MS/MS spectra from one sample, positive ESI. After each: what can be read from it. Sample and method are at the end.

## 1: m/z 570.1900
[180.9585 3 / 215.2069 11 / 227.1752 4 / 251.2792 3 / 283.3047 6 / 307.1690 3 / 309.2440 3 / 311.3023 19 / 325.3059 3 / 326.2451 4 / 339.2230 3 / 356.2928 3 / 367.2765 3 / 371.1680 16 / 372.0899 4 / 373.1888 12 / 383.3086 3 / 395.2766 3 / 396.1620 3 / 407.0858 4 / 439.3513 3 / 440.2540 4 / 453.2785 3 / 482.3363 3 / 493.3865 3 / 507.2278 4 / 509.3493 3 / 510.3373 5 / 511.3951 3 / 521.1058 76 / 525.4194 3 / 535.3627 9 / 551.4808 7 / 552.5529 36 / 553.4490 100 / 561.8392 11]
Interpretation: Best ion formula, uncertain: C28H32N3O8S+. Some main peaks are unassigned, so the spectrum may be mixed. It comes off at 11.3 min.

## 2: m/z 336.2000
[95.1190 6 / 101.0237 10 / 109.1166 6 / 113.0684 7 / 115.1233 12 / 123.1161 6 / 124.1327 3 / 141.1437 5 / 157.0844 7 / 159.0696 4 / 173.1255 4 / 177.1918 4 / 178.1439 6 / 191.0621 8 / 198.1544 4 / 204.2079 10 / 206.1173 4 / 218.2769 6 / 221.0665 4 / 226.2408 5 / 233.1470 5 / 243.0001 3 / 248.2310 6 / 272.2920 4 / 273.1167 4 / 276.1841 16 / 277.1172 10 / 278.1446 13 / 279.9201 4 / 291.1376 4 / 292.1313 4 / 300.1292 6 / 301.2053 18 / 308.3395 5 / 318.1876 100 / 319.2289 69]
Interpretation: Small ions: 115.1233 C6H15N2+, 101.0237 C4H5O3+. It comes off at 9.9 min.

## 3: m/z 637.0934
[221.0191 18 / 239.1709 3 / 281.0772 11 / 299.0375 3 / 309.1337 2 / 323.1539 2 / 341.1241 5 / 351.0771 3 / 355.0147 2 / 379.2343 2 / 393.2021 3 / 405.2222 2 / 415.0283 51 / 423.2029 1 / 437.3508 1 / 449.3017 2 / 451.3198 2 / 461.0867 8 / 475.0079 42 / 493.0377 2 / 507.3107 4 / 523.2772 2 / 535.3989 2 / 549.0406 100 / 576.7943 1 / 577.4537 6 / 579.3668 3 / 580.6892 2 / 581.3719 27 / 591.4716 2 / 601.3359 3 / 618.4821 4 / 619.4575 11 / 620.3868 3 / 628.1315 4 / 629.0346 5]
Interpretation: Reads as siloxane background ion. This scan alone may not settle the call. It comes off at 16.7 min.

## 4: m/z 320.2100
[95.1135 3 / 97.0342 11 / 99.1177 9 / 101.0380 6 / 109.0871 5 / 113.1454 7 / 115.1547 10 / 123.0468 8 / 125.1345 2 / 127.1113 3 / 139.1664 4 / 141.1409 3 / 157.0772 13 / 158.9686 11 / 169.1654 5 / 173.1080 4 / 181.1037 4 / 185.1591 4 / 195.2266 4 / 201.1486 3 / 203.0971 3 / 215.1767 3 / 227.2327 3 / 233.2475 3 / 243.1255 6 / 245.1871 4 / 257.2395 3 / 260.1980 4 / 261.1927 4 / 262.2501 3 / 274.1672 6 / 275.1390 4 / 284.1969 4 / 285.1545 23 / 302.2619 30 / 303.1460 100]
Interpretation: Small ions: 101.0380 C8H5+, 99.1177 C7H15+. It comes off at 4.0 min.

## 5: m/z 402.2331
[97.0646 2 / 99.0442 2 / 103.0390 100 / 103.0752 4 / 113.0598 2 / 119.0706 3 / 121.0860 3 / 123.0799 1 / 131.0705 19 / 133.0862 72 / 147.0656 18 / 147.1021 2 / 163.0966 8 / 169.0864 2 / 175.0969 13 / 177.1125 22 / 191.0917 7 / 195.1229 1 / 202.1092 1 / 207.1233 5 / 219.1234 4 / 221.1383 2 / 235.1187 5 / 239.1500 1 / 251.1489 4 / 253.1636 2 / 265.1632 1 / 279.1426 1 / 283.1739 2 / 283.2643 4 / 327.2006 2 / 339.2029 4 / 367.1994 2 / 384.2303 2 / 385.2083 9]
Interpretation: Ranked ion formulas (unconfirmed): C16H36NO10+, score 0.70; C20H36NO5S+, score 0.12. The first would be C16H32O10 as [M+NH4]+. If C16H36NO10+: main product ions: 385.2083 C16H33O10+, 207.1233 C9H19O5+, 191.0917 C8H15O5+, 177.1125 C8H17O4+, 175.0969 C8H15O4+, 163.0966 C7H15O4+, 147.0656 C6H11O4+, 133.0862 C6H13O3+, 131.0705 C6H11O3+, 103.0752 C5H11O2+, 103.0390 C4H7O3+. It comes off at 2.3 min.

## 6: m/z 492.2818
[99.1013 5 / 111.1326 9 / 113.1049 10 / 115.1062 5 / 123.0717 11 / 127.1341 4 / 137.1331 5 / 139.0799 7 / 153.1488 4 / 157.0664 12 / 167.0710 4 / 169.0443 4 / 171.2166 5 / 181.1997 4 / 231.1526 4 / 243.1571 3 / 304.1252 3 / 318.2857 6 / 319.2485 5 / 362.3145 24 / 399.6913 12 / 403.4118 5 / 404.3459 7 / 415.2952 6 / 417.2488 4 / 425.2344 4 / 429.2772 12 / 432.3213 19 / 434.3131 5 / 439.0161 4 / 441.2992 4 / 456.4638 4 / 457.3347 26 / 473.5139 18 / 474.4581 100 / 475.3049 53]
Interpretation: Best ion formula, uncertain: C23H42NO10+. This scan alone may not settle the call. Some main peaks are unassigned, so the spectrum may be mixed. It comes off at 4.0 min.

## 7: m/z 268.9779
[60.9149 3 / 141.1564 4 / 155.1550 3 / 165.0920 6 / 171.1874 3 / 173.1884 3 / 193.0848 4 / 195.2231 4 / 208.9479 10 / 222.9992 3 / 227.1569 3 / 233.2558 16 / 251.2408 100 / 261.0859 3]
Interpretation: Reads as inorganic or metal-containing ion. This scan alone may not settle the call. It comes off at 20.5 min.

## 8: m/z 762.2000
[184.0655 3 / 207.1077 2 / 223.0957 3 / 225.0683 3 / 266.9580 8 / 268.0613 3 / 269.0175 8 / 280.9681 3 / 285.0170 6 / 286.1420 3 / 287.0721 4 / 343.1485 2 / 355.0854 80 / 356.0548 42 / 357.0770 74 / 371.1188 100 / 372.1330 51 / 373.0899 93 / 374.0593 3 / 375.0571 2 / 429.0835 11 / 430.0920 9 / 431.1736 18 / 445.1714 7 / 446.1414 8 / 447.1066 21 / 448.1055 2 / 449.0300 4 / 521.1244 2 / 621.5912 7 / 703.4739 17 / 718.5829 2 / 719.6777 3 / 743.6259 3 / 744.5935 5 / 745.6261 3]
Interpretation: Reads as siloxane background ion. This scan alone may not settle the call. It comes off at 18.0 min.

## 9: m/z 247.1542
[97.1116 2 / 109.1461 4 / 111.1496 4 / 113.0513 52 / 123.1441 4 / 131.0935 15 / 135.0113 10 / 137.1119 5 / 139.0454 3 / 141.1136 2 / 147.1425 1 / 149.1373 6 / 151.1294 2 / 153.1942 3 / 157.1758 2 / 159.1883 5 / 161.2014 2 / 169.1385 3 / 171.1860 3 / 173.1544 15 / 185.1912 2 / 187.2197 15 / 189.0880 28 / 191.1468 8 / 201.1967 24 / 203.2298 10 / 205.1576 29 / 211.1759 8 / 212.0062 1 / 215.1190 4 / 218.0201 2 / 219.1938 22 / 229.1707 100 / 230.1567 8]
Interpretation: Precursor loses C2H2O3 to 173.1544. Small ions: 173.1544 C10H21O2+. It comes off at 3.1 min.

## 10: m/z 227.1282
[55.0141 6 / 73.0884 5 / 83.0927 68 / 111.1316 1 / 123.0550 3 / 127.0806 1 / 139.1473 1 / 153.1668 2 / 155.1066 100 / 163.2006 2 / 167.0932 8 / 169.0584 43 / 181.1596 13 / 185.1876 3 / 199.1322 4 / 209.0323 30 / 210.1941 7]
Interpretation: Best ion formula, uncertain: C12H19O4+. Some main peaks are unassigned, so the spectrum may be mixed. It comes off at 4.1 min.

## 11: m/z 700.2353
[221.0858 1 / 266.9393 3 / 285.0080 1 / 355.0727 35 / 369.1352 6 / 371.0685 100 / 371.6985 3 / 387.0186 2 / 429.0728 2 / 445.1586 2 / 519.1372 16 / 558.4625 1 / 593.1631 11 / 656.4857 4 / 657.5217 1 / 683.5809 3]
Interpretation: Reads as siloxane background ion. This scan alone may not settle the call. It comes off at 17.9 min.

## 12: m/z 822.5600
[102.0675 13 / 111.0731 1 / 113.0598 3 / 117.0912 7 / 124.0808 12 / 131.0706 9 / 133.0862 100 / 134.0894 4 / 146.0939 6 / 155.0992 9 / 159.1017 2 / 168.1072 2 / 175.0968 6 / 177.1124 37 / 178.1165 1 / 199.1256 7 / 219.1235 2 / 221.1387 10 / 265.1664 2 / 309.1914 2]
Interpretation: Small ions: 133.0862 C6H13O3+, 131.0706 C6H11O3+. Commonly read as 133.0862 (polyethylene glycol unit), though other structures fit. It comes off at 6.3 min.

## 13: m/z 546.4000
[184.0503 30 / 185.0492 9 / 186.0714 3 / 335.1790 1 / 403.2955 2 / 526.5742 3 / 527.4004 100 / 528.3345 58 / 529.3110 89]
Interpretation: The ion is C29H56NO8+. This scan alone may not settle the call. Some main peaks are unassigned, so the spectrum may be mixed. It comes off at 6.7 min.

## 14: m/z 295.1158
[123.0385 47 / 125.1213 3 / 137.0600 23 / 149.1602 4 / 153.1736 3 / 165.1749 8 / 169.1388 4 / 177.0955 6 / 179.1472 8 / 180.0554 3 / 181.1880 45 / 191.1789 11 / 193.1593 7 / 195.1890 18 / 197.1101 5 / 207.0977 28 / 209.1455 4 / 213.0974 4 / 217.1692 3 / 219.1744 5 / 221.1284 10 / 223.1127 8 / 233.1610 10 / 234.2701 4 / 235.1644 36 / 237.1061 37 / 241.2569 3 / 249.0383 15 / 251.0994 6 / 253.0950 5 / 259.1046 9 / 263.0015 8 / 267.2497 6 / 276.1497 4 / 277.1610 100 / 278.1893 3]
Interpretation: Best ion formula, uncertain: C13H20NaO6+. Another ion of the same compound would help confirm this. Some main peaks are unassigned, so the spectrum may be mixed. It comes off at 2.8 min.

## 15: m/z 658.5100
[117.0911 1 / 131.0706 4 / 133.0862 100 = C6H13O3+ / 175.0970 3 / 177.1125 35 = C8H17O4+ / 221.1389 7 = C10H21O5+ / 239.1494 2 / 265.1653 3 / 283.1759 2 / 309.1912 1 / 327.2019 2 / 371.2282 3 / 415.2547 4 = C18H39O10+ / 459.2812 18 = C20H43O11+ / 658.5168 1 = C33H72NO11+ (precursor)]
Interpretation: Likely formula C33H68O11 ([M+NH4]+, ion C33H72NO11+). It comes off at 7.4 min.
Structure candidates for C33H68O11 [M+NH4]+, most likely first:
- CCCCCCCCCCCC(C)OCCOCCOCCOCCOCCOCCOCCOCCOCCOCCO 0.13
- C13-Alcohol-10-ethoxylate, CCCCCCCCCCCCCOCCOCCOCCOCCOCCOCCOCCOCCOCCOCCO 0.11
- not listed 0.76

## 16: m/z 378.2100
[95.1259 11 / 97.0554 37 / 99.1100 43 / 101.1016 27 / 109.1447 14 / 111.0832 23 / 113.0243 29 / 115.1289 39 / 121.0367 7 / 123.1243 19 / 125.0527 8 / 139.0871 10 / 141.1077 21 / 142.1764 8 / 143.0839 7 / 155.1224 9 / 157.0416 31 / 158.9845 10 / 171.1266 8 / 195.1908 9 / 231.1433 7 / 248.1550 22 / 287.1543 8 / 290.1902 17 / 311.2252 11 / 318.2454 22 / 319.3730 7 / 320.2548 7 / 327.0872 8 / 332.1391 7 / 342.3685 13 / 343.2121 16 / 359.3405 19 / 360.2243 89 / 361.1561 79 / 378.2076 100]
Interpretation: Small ions: 139.0871 C7H11N2O+, 113.0243 C5H5O3+. It comes off at 7.0 min.

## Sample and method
Acquired on: LTQ Velos ETD
Method: LC-MS/MS lipidomics, positive mode
Run type: pooled QC
Project: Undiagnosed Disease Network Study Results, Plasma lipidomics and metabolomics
